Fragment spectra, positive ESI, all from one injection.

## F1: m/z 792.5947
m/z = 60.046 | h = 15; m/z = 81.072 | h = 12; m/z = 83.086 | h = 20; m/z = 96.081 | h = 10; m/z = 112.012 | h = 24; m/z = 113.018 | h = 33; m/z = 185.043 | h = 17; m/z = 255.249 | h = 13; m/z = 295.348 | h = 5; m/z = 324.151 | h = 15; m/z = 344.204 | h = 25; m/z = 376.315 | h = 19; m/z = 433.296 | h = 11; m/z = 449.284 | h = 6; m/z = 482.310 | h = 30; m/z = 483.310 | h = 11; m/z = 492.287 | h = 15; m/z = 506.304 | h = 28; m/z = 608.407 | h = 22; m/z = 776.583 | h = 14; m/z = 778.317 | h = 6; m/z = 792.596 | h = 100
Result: Fragments with one fitting formula: 96.081 C6H10N+, 83.086 C6H11+. No formula scored well. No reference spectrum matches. Retention 678 s.

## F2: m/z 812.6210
m/z = 319.140 | h = 1; m/z = 447.225 | h = 1; m/z = 522.292 | h = 1; m/z = 616.584 | h = 3 | id = C37H78NO5+; m/z = 636.592 | h = 2 | id = C40H78NO4+; m/z = 661.476 | h = 1; m/z = 798.464 | h = 1; m/z = 812.622 | h = 100 | id = C44H87NNaO10+ precursor
Result: Ion C44H87NNaO10+, likely [M+Na]+ of C44H87NO10; structure open. This scan alone may not settle the call. (p = 0.77). Retention 677 s.

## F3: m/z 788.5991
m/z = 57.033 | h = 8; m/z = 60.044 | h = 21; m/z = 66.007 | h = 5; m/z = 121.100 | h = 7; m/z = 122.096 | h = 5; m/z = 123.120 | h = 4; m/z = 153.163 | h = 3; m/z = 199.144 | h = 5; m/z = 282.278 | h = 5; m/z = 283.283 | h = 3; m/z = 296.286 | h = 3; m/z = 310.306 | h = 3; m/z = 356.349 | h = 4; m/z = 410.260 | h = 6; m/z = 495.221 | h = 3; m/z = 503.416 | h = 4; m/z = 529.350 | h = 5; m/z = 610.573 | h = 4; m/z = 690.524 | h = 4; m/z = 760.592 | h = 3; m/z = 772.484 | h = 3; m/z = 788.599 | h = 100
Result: Fragments with one fitting formula: 153.163 C11H21+, 122.096 C8H12N+, 121.100 C9H13+, 60.044 C2H6NO+, 57.033 C3H5O+. No formula scored well. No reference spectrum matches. Retention 677 s.

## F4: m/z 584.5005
m/z = 273.221 | h = 1 | id = C19H29O+; m/z = 274.251 | h = 1; m/z = 316.265 | h = 2; m/z = 566.487 | h = 2 | id = C36H65NNaO2+; m/z = 584.501 | h = 100 | id = C36H67NNaO3+ precursor
Result: A weak lead: Cer 36:3;O2, C36H67NO3, [M+Na]+. Another ion of the same compound would help confirm this. (p = 0.62). Retention 678 s.

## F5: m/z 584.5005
m/z = 60.044 | h = 26 | id = C2H6NO+; m/z = 165.109 | h = 5; m/z = 173.131 | h = 39; m/z = 192.136 | h = 38 | id = C10H19NNaO+; m/z = 271.169 | h = 13; m/z = 584.499 | h = 100 | id = C36H67NNaO3+ precursor
Result: Tentative composition C36H67NNaO3+. Another ion of the same compound would help confirm this. (p = 0.82). Retention 678 s.

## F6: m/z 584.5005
m/z = 60.044 | h = 15 | id = C2H6NO+; m/z = 163.858 | h = 4; m/z = 262.215 | h = 22 | id = C17H28NO+; m/z = 304.259 | h = 19 | id = C18H35NNaO+; m/z = 584.500 | h = 100 | id = C36H67NNaO3+ precursor
Result: A weak lead: Cer 36:3;O2, C36H67NO3, [M+Na]+. Another ion of the same compound would help confirm this. (p = 0.50). Retention 677 s.

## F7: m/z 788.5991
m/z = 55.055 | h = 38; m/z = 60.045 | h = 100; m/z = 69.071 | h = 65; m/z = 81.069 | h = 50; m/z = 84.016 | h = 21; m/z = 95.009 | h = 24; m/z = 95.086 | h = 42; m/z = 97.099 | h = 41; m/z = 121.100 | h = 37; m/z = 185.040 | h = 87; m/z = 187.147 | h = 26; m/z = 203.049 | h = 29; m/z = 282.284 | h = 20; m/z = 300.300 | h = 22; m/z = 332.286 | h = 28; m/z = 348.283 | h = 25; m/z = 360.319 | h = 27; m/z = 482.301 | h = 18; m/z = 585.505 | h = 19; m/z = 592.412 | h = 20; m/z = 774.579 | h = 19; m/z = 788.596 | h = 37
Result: Fragments with one fitting formula: 121.100 C9H13+, 95.086 C7H11+, 81.069 C6H9+, 60.045 C2H6NO+, 55.055 C4H7+. No formula scored well. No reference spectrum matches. Retention 677 s.

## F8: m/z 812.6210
m/z = 141.053 | h = 4 | id = C5H10NaO3+; m/z = 158.053 | h = 2; m/z = 203.052 | h = 10 | id = C6H12NaO6+; m/z = 308.264 | h = 2; m/z = 314.310 | h = 2; m/z = 388.377 | h = 5 | id = C23H50NO3+; m/z = 488.327 | h = 3; m/z = 502.299 | h = 4 | id = C23H45NNaO9+; m/z = 502.341 | h = 9; m/z = 503.344 | h = 8; m/z = 503.387 | h = 3; m/z = 512.318 | h = 5 | id = C25H47NNaO8+; m/z = 512.475 | h = 3; m/z = 513.320 | h = 5; m/z = 526.326 | h = 3; m/z = 563.531 | h = 3; m/z = 611.565 | h = 3; m/z = 634.551 | h = 5; m/z = 650.565 | h = 16 | id = C38H77NNaO5+; m/z = 652.567 | h = 3; m/z = 676.459 | h = 3; m/z = 812.620 | h = 100 | id = C44H87NNaO10+ precursor
Result: A weak lead: HexCer 38:0;O4, C44H87NO10, [M+Na]+. (p = 0.58). Retention 678 s.

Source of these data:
Species: Tunicata
Acquired on: 6545 Q-TOF LC/MS
Preparation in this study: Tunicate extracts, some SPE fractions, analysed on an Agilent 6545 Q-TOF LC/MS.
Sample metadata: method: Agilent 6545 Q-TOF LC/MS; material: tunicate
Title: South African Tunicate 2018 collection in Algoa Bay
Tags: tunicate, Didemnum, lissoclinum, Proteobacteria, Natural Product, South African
